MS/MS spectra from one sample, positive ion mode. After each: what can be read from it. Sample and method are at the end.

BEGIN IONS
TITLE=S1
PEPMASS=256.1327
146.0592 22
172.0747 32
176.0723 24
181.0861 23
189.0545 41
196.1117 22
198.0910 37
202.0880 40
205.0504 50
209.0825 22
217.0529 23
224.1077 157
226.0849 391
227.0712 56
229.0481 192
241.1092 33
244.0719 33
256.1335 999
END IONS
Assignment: Composition C16H18NO2+; not identified further. RT 110 s.

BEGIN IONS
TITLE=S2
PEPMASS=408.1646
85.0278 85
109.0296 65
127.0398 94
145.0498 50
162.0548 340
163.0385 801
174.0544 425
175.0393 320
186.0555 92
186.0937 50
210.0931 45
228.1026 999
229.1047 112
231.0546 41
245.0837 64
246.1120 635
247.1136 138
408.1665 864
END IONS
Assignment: Ion C20H26NO8+, likely [M+H]+ of C20H25NO8; structure open. Confidence 0.85. RT 102 s.
Peaks: 85.0278 = C4H5O2+; 145.0498 = C6H9O4+; 162.0548 = C9H8NO2+; 163.0385 = C9H7O3+; 174.0544 = C10H8NO2+; 175.0393 = C10H7O3+; 186.0555 = C11H8NO2+; 246.1120 = C14H16NO3+; 408.1665 = C20H26NO8+ precursor

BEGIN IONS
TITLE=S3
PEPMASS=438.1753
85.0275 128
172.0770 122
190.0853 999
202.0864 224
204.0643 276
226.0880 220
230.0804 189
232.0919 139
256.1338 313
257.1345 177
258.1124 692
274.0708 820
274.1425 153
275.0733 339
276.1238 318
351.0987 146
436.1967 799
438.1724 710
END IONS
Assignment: Losses from the precursor: C6H12O6 to 258.1124. No confident formula. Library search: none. RT 98 s.

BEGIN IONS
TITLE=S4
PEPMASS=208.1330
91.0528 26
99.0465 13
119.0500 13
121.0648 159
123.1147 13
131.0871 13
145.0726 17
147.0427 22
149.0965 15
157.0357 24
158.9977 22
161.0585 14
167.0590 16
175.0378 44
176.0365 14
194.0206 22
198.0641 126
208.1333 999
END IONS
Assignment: Composition C12H18NO2+; not identified further. RT 97 s.

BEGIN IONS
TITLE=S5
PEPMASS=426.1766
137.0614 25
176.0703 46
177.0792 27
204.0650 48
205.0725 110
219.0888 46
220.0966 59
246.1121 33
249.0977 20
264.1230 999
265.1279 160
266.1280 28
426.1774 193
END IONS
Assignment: Ion C20H28NO9+, likely [M+H]+ of C20H27NO9; structure open. Confidence 0.86. RT 82 s.
Peaks: 176.0703 = C10H10NO2+; 204.0650 = C11H10NO3+; 205.0725 = C11H11NO3+•; 220.0966 = C12H14NO3+; 264.1230 = C14H18NO4+; 426.1774 = C20H28NO9+ precursor

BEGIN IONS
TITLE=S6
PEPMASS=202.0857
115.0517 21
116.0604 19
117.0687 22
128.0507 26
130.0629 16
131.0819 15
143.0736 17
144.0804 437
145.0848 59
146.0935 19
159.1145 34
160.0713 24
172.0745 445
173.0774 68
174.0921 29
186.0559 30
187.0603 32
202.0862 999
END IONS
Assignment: Tentative composition C12H12NO2+. A better scan would help confirm this. Confidence 0.84. RT 109 s.
Peaks: 117.0687 = C9H9+ (C3H3NO2 lost); 144.0804 = C10H10N+ (C2H2O2 lost); 172.0745 = C11H10NO+ (CH2O lost); 174.0921 = C11H12NO+ (CO lost); 202.0862 = C12H12NO2+ precursor

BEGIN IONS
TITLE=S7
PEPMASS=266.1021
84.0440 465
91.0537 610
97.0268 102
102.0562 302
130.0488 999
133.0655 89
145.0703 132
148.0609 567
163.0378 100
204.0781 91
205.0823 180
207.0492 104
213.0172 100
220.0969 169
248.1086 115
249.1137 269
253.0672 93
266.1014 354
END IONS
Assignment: Tentatively N-Phenylacetylglutamic acid, O=C(O)CCC(NC(=O)Cc1ccccc1)C(=O)O or a related isomer (C13H15NO5, [M+H]+). Confidence 0.58. RT 114 s.
Candidates for C13H15NO5 [M+H]+, with the chance of each: N-Phenylacetylglutamic acid, O=C(O)CCC(NC(=O)Cc1ccccc1)C(=O)O (22%); something else (78%)
Peaks: 84.0440 = C4H6NO+; 91.0537 = C7H7+; 130.0488 = C5H8NO3+; 133.0655 = C9H9O+; 148.0609 = C5H10NO4+; 163.0378 = C9H7O3+; 220.0969 = C12H14NO3+ (CH2O2 lost); 266.1014 = C13H16NO5+ precursor

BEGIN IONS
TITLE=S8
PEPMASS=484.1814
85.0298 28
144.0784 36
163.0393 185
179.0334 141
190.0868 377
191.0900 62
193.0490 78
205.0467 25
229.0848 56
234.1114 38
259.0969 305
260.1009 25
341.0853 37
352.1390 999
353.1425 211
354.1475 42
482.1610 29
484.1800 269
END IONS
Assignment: Tentative composition C22H30NO11+. A better scan would help confirm this. Confidence 0.80. RT 83 s.
Peaks: 163.0393 = C9H7O3+; 179.0334 = C9H7O4+; 190.0868 = C11H12NO2+; 193.0490 = C10H9O4+; 229.0848 = C14H13O3+; 259.0969 = C15H15O4+; 352.1390 = C17H22NO7+; 484.1800 = C22H30NO11+ precursor

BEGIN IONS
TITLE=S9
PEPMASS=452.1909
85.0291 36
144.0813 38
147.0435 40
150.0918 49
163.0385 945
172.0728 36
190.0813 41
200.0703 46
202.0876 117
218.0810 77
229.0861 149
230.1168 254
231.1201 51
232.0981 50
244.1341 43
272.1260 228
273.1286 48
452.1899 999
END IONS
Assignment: Ion C22H30NO9+, likely [M+H]+ of C22H29NO9; structure open. Class: Quinolines and derivatives. A better scan would help confirm this. Confidence 0.89. RT 90 s.
Peaks: 144.0813 = C10H10N+; 147.0435 = C9H7O2+; 150.0918 = C9H12NO+; 163.0385 = C9H7O3+; 200.0703 = C12H10NO2+; 218.0810 = C12H12NO3+; 229.0861 = C14H13O3+; 230.1168 = C14H16NO2+; 272.1260 = C13H20O6+•; 452.1899 = C22H30NO9+ precursor

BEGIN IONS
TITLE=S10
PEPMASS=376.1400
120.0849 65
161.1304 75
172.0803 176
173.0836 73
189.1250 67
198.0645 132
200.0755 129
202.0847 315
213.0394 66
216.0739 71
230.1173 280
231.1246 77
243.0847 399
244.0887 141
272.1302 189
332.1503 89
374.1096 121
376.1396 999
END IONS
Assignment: Losses from the precursor: CO2 to 332.1503. No confident formula. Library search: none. RT 107 s.

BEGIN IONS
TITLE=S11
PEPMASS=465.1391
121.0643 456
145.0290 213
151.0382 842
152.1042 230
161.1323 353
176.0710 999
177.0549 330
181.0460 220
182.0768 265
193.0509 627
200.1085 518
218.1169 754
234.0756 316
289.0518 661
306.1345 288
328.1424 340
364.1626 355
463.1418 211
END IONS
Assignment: Composition C22H25O11+; not identified further. A better scan would help confirm this. RT 99 s.

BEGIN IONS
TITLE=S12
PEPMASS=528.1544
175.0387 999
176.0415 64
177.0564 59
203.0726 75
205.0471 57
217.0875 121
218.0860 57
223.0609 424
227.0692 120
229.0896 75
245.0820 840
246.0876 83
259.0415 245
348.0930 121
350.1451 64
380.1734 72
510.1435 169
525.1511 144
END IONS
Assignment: Ion C23H30NO11S+, likely [M+H]+ of C23H29NO11S; structure open. Confidence 0.71. RT 94 s.
Candidates for C23H29NO11S [M+H]+, with the chance of each: CC1(C)Oc2ccc3ccc(=O)oc3c2C(SCC(N)C(=O)O)C1OC1OC(CO)C(O)C(O)C1O (in silico) (16%); something else (84%)
Peaks: 175.0387 = C10H7O3+; 217.0875 = C16H11N+•; 227.0692 = C14H11O3+; 229.0896 = C11H17O3S+; 259.0415 = C14H11O3S+; 348.0930 = C13H18NO10+; 350.1451 = C14H24NO9+; 510.1435 = C23H28NO10S+ (H2O lost)

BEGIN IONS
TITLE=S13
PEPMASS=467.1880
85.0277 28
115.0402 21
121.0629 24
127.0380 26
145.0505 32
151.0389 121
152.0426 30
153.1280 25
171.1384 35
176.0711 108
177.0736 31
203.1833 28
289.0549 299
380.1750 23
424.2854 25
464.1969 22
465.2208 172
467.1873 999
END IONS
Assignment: By mass alone: 171.1384 C10H19O2+, 145.0505 C7H5N4+, 85.0277 C4H5O2+. No confident formula. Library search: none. RT 108 s.

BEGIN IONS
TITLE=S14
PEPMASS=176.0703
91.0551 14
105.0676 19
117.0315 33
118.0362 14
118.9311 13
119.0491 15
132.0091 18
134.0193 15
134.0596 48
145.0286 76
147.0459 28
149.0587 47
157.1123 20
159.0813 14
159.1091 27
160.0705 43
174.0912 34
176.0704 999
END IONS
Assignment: Ion C10H10NO2+, likely [M+H]+ of C10H9NO2; structure open. RT 105 s.

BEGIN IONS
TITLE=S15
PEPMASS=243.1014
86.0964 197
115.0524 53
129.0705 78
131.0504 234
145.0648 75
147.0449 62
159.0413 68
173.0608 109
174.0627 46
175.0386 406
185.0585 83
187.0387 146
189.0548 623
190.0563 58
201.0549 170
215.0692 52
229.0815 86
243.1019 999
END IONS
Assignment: Losses from the precursor: C3H6 to 201.0549, C4H8 to 187.0387, C5H8 to 175.0386. By mass alone: 86.0964 C5H12N+. Possible markers: 86.0964 (leucine or isoleucine immonium). No confident formula. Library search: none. RT 102 s.

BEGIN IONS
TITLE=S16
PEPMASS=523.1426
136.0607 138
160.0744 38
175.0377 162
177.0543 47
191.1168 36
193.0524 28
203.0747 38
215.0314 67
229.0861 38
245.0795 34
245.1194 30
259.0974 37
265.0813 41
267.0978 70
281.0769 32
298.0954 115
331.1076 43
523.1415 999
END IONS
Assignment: Tentative composition C22H28NaO13+. A better scan would help confirm this. RT 79 s.

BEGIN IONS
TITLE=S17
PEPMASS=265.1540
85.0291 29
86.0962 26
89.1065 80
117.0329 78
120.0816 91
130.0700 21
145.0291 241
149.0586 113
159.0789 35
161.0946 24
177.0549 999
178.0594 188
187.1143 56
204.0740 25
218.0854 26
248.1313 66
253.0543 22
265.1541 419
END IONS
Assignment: Ion C14H21N2O3+, likely [M+H]+ of C14H20N2O3; structure open. A better scan would help confirm this. Confidence 0.83. RT 85 s.
Candidates for C14H20N2O3 [M+H]+, with the chance of each: Feruloylputrescine, COc1cc(C=CC(=O)NCCCCN)ccc1O (26%); COc1ccc(C=CC(=O)NCCCCN)cc1O (8%); something else (66%)
Peaks: 89.1065 = C4H13N2+; 117.0329 = C8H5O+; 120.0816 = C8H10N+; 145.0291 = C9H5O2+; 149.0586 = C9H9O2+; 177.0549 = C10H9O3+ (C4H12N2 lost); 265.1541 = C14H21N2O3+ precursor

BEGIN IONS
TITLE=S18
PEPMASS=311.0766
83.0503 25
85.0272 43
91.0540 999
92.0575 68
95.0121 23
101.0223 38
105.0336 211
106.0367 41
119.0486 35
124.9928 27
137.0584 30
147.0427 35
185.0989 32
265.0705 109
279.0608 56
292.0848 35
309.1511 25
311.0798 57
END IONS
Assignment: Losses from the precursor: CH2O2 to 265.0705. By mass alone: 91.0540 C7H7+. Possible markers: 91.0540 (benzyl or tropylium). Formula candidates: C15H11N4O4+ 0.19. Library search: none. RT 81 s.

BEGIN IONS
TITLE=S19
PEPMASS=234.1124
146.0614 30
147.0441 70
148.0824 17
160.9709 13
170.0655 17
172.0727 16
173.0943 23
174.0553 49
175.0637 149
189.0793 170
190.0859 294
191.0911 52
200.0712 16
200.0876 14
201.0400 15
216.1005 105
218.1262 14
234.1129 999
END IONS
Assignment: Composition C13H16NO3+; not identified further. A better scan would help confirm this. RT 83 s.

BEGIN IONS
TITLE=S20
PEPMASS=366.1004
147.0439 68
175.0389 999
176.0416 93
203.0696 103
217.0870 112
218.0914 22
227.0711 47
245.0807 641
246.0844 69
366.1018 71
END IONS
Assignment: Tentative composition C17H20NO6S+. Confidence 0.83. RT 110 s.
Peaks: 147.0439 = C9H7O2+; 175.0389 = C10H7O3+; 203.0696 = C12H11O3+; 245.0807 = C14H13O4+; 366.1018 = C17H20NO6S+ precursor

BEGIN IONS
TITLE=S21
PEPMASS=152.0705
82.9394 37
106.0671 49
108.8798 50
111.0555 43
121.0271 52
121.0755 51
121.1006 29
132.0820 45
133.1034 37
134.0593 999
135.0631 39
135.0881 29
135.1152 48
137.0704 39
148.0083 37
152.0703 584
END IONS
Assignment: Ion C8H10NO2+, likely [M+H]+ of C8H9NO2; structure open. A better scan would help confirm this. Confidence 0.76. RT 113 s.
Peaks: 134.0593 = C8H8NO+ (H2O lost); 152.0703 = C8H10NO2+ precursor

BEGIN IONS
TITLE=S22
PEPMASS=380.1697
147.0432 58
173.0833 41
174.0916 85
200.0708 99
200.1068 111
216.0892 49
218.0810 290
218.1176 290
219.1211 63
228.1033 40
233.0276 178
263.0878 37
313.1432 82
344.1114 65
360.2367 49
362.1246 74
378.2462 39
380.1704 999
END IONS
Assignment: Tentative composition C19H26NO7+. Confidence 0.59. RT 87 s.
Candidates for C19H25NO7 [M+H]+, with the chance of each: Bruceolline M, CC(C)(O)C(=O)Cc1cn(C2OC(CO)C(O)C(O)C2O)c2ccccc12 (19%); something else (81%)
Peaks: 147.0432 = C9H7O2+; 173.0833 = C11H11NO+•; 174.0916 = C11H12NO+; 200.0708 = C12H10NO2+; 200.1068 = C13H14NO+; 218.0810 = C12H12NO3+; 218.1176 = C13H16NO2+; 380.1704 = C19H26NO7+ precursor

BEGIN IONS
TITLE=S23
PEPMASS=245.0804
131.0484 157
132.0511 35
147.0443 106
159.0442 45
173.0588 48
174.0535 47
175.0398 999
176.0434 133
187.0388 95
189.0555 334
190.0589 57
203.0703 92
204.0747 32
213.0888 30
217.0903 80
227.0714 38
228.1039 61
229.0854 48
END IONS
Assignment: Composition C14H13O4+; not identified further. Another ion of the same compound would help confirm this. RT 114 s.

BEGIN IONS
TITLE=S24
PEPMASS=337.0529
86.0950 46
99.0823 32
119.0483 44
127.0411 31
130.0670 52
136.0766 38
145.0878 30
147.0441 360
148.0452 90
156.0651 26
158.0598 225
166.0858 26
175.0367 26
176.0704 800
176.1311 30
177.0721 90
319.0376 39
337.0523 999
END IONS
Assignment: Tentative composition C13H14NaO9+. Another ion of the same compound would help confirm this. RT 80 s.

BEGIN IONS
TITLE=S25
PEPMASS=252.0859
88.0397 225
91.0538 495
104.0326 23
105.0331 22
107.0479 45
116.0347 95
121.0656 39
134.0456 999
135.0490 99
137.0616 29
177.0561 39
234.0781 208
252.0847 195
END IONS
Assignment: Ion C12H14NO5+, likely [M+H]+ of C12H13NO5; structure open. A better scan would help confirm this. Confidence 0.91. RT 100 s.
Candidates for C12H13NO5 [M+H]+, with the chance of each: n-carboxyacetyl-d-phenylalanine, O=C(O)CC(=O)NC(Cc1ccccc1)C(=O)O (31%); something else (69%)
Peaks: 88.0397 = C3H6NO2+; 91.0538 = C7H7+; 116.0347 = C4H6NO3+; 134.0456 = C4H8NO4+; 252.0847 = C12H14NO5+ precursor

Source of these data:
Organism: Citrus sinensis
Acquired on: maXis 4G
Preparation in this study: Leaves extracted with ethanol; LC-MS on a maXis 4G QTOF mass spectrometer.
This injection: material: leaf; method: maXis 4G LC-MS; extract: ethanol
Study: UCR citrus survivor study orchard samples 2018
